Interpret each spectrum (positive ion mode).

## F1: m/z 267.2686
- strong: 253.041 95.086 [C7H11+] 109.102 [C8H13+] 81.071 [C6H9+] 123.117 [C9H15+] 135.117 [C10H15+] 97.102 [C7H13+] 69.071 [C5H9+] 83.086 [C6H11+]
- medium: 121.102 [C9H13+]
Call: Ion formula C18H35O+; adduct and structure open. Likely class: Fatty Acyls. Elutes at 16.5 min.

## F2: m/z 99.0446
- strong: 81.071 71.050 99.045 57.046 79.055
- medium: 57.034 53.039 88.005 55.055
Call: Likely formula C5H6O2 ([M+H]+, ion C5H7O2+). Elutes at 16.5 min.

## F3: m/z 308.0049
- strong: 308.005 [C13H10NO4S2+ (precursor)] 261.999 [C12H8NO2S2+] 216.012 [C11H6NO2S+] 111.081
- medium: 229.020 [C12H7NO2S+•] 85.065 275.026 [C13H9NO4S+•] 81.071 95.086 230.026
Call: Likely formula C13H9NO4S2 ([M+H]+, ion C13H10NO4S2+). A better scan would help confirm this. Elutes at 16.4 min.

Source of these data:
Species: Mus musculus
Mass spectrometer: Q-Exactive
Preparation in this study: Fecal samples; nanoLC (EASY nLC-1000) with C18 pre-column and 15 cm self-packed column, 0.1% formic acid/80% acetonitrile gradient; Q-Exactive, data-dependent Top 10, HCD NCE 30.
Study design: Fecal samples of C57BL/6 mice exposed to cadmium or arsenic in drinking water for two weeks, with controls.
Sample metadata: material: feces; time: 2 weeks exposure; medium: drinking water; strain: C57BL/6; method: nanoLC Q-Exactive positive DDA
Dataset: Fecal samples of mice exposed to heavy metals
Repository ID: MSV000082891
